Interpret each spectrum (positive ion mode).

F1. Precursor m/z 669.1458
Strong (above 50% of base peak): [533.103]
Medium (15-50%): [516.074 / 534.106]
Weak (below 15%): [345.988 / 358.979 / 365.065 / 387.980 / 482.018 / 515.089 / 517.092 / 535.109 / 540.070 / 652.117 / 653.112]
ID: Neutral losses: NH3 to 652.117. Tentative formulas, best first: C20H33N2O23+ (97% of fragment height). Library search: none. Retention 1.1 min.

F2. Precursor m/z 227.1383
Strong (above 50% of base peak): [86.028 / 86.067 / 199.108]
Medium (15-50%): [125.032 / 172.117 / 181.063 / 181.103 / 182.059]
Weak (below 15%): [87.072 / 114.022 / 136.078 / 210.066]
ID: Ion formula probably C11H19N2O3+. A better scan would help confirm this. Retention 1.0 min.

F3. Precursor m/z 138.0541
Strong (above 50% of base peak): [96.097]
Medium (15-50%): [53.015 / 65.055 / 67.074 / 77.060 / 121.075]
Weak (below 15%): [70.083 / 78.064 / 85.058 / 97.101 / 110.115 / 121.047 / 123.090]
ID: Ion formula probably C7H8NO2+. A better scan would help confirm this. Retention 0.9 min.

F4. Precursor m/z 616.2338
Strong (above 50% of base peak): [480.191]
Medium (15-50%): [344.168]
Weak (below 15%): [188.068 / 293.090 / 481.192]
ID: Likely formula C29H39NO12 ([M+Na]+, ion C29H39NNaO12+). Retention 1.1 min.
Annotated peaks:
- 188.068 C9H11NNaO2+
Structure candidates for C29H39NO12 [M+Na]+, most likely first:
- CC1CCC2(O)C3(C)CC4(O)OC2(C1OC(=O)CCC(=O)O)C1(O)C3(O)C(OC(=O)c2ccc[nH]2)C(O)(C(C)C)C41C (0.50)
- other (0.50)

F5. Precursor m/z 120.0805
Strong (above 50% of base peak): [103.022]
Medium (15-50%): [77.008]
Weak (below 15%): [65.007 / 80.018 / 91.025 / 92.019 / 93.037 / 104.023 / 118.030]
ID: Ion formula probably C8H10N+. Much of the strong signal is not assigned to this ion. Retention 1.1 min.

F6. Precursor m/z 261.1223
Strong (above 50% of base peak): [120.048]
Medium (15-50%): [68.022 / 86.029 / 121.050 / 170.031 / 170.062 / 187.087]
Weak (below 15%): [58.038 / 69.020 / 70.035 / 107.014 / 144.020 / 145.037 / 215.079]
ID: The ion is C14H17N2O3+. A better scan would help confirm this. Much of the strong signal is not assigned to this ion. Retention 1.0 min.

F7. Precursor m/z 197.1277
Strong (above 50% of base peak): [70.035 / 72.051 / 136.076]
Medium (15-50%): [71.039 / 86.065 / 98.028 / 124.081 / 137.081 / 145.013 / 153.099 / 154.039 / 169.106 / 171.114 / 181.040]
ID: The ion is C10H17N2O2+. A better scan would help confirm this. Retention 1.0 min.

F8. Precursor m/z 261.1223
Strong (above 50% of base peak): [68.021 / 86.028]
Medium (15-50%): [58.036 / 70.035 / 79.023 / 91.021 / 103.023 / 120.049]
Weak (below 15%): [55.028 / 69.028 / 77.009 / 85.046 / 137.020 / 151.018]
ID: The ion is C14H17N2O3+. A better scan would help confirm this. Much of the strong signal is not assigned to this ion. Retention 1.0 min.

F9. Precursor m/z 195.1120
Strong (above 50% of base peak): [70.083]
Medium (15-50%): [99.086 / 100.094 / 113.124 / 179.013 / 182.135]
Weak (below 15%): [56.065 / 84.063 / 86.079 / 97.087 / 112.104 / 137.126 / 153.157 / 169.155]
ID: Ion formula probably C10H15N2O2+. A better scan would help confirm this. Retention 0.9 min.

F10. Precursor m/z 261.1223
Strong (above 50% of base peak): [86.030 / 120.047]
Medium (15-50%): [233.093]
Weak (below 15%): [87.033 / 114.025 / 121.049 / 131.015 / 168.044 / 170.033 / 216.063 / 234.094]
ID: Ion formula probably C14H17N2O3+. A better scan would help confirm this. Retention 1.1 min.

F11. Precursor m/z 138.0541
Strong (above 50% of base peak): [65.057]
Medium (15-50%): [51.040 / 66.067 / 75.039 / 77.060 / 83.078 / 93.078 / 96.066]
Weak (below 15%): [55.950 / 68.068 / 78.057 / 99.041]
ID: Ion formula probably C7H8NO2+. Much of the strong signal is not assigned to this ion. Retention 0.9 min.

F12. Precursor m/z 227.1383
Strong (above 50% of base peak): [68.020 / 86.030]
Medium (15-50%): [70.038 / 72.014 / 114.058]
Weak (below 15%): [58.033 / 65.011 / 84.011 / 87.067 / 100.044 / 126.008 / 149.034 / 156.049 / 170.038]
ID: Ion formula probably C11H19N2O3+. A better scan would help confirm this. Much of the strong signal is not assigned to this ion. Retention 1.0 min.

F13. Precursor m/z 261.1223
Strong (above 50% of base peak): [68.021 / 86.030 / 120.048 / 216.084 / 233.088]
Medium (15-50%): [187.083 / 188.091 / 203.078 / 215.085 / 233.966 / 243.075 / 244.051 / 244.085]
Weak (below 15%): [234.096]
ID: Ion formula probably C14H17N2O3+. A better scan would help confirm this. Retention 1.0 min.

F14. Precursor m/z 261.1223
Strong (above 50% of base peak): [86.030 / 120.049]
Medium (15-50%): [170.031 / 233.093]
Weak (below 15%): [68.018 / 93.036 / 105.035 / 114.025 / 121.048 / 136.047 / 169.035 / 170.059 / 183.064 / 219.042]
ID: The ion is C14H17N2O3+. A better scan would help confirm this. Much of the strong signal is not assigned to this ion. Retention 1.1 min.

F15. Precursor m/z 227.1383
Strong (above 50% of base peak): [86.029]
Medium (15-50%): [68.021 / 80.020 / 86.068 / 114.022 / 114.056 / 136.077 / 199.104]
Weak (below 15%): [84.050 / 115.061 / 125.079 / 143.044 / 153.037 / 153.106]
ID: Ion formula probably C11H19N2O3+. A better scan would help confirm this. Retention 1.0 min.

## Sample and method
Sample origin: Antarctic bacteria
MS platform: Agilent QTOF
Sample: medium: YEME; treatment: untreated control
Dataset: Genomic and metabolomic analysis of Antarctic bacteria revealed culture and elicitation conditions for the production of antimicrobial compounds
Keywords: Metabolome, Antarctic, Bacteria
Accession: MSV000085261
